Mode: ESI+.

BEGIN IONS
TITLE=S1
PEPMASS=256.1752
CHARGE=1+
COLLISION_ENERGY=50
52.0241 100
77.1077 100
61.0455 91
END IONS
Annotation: Composition C10H26NO6+; not identified further. Another ion of the same compound would help confirm this. Much of the strong signal is not assigned to this ion. Observed at 2.9 min.

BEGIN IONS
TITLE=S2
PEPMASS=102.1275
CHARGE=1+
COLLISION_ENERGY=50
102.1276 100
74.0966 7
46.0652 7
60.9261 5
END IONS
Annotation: Ion C6H16N+, likely [M+H]+ of C6H15N; structure open. Likely class: Organonitrogen compounds. (p = 0.85). Observed at 2.9 min.
Candidates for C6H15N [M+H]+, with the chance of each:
  Triethylamine, CCN(CC)CC (48%)
  hexylamine, CCCCCCN (6%)
  other (46%)
Peak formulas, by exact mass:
  46.0652 = C2H8N+
  74.0966 = C4H12N+
  102.1276 = precursor

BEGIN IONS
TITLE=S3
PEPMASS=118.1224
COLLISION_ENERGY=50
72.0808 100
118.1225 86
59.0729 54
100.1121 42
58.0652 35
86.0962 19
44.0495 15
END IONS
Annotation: [M+H]+ of C6H15NO; a weak lead is N,N-Diethylethanolamine, CCN(CC)CCO or something close to it. Likely class: Organonitrogen compounds. (p = 0.67) The spectrum may be mixed. Observed at 2.9 min.
Candidates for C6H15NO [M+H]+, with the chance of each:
  N,N-Diethylethanolamine, CCN(CC)CCO (44%)
  other (56%)
Peak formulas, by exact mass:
  44.0495 = C2H6N+
  58.0652 = C3H8N+
  72.0808 = C4H10N+
  86.0962 = C5H12N+
  100.1121 = C6H14N+
  118.1225 = precursor

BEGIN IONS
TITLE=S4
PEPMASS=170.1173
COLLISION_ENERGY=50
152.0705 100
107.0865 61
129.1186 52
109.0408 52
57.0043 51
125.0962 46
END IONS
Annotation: Ion formula probably C9H16NO2+. Much of the strong signal is not assigned to this ion. Observed at 2.9 min.

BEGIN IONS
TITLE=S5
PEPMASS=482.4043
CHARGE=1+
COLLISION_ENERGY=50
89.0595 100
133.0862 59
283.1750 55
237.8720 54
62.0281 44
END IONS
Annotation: Ion C25H56NO7+, likely [M+NH4]+ of C25H52O7; structure open. A better scan would help confirm this. (p = 0.83). Observed at 2.9 min.
Candidates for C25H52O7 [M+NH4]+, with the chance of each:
  CCCCCCCCCCCCCOCCOCCOCCOCCOCCOCCO (23%)
  CC(C)CCCCCCCCCCOCCOCCOCCOCCOCCOCCO (4%)
  other (73%)
Peak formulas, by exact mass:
  283.1750 = C12H27O7+

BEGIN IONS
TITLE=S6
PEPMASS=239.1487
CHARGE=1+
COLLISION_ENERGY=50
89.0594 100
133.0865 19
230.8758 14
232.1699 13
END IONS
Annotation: [M+H]+ of C10H22O6; best candidate, uncertain: pentaethylene glycol, OCCOCCOCCOCCOCCO. (p = 0.52). Observed at 2.9 min.
Candidates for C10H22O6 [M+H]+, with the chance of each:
  pentaethylene glycol, OCCOCCOCCOCCOCCO (52%)
  other (48%)
Peak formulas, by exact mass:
  89.0594 = C4H9O2+
  133.0865 = C6H13O3+

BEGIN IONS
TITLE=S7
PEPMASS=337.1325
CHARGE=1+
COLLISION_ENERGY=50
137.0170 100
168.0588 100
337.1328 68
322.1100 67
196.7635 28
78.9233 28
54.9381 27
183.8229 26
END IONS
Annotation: Ion formula probably C15H21N4O3S+. (p = 0.72). Observed at 2.9 min.
Candidates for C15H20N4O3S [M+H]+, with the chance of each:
  CN(Cc1cn2ccsc2n1)C(=O)NC1CCC(C(=O)O)CC1 (in silico) (14%)
  other (86%)
Peak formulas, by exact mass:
  137.0170 = C6H5N2S+
  168.0588 = C7H10N3S+
  322.1100 = C14H18N4O3S+•
  337.1328 = precursor

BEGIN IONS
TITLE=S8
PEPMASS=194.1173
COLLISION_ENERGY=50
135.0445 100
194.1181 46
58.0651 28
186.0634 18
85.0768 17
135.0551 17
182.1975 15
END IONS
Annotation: Precursor loses C3H9N to 135.0445. Small ions: 58.0651 C3H8N+. No formula scored well. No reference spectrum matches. Observed at 2.9 min.

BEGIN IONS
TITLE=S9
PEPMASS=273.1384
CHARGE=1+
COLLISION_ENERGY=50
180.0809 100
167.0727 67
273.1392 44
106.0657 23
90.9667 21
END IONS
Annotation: Ion C19H17N2+, likely [M+H]+ of C19H16N2; structure open. (p = 0.88). Observed at 2.9 min.
Candidates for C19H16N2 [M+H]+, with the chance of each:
  9-(2-pyridin-2-ylethyl)carbazole, c1ccc(CCn2c3ccccc3c3ccccc32)nc1 (30%)
  9-(2-pyridin-4-ylethyl)carbazole, c1ccc2c(c1)c1ccccc1n2CCc1ccncc1 (18%)
  3-(carbazol-9-ylmethyl)aniline, Nc1cccc(Cn2c3ccccc3c3ccccc32)c1 (5%)
  other (47%)
Peak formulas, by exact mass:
  106.0657 = C7H8N+
  167.0727 = C12H9N+•
  180.0809 = C13H10N+
  273.1392 = precursor

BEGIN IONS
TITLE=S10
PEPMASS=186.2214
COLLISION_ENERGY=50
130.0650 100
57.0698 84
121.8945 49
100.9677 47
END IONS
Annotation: Ion formula probably C12H28N+. Much of the strong signal is not assigned to this ion. The spectrum may be mixed. Observed at 2.9 min.

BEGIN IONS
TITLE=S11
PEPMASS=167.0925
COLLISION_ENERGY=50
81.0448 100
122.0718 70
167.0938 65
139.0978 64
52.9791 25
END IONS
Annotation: [M+H]+ of C7H10N4O; best candidate, uncertain: 4-amino-5-formamidomethyl-2-methylpyrimidine, Cc1ncc(CNC=O)c(N)n1. Likely class: Diazines. (p = 0.64). Observed at 2.9 min.
Candidates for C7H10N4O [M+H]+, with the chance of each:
  4-amino-5-formamidomethyl-2-methylpyrimidine, Cc1ncc(CNC=O)c(N)n1 (64%)
  other (36%)
Peak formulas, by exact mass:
  81.0448 = C4H5N2+
  122.0718 = C6H8N3+
  139.0978 = C6H11N4+
  167.0938 = precursor

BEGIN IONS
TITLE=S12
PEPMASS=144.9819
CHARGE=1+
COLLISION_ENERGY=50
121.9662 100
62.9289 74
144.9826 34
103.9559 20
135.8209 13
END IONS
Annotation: Reads as inorganic or metal-containing ion. (p = 0.65). Observed at 2.9 min.

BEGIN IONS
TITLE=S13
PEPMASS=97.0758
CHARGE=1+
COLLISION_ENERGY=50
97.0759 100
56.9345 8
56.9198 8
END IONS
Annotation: Composition C5H9N2+; not identified further. A better scan would help confirm this. Observed at 2.9 min.

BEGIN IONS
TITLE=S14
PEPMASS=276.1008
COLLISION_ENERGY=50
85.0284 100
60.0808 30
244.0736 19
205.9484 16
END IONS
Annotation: Ion formula probably C10H18N3O4S+. (p = 0.64) The spectrum may be mixed. Observed at 2.9 min.
Peak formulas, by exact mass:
  60.0808 = C3H10N+
  85.0284 = C4H5O2+

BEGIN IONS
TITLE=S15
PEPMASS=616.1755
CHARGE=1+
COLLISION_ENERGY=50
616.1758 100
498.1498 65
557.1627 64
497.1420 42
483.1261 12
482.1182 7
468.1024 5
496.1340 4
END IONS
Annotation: Ranked ion formulas (unconfirmed): C28H30N3O13+ (score 0.11, explains 100%). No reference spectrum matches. Observed at 2.9 min.

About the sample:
Sample origin: Homo sapiens (uninfected)
Instrument: Thermo Orbitrap Exploris 240
Treatment: vehicle (DMSO)
Health: uninfected
Material: red blood cells
Time: 12 h
Run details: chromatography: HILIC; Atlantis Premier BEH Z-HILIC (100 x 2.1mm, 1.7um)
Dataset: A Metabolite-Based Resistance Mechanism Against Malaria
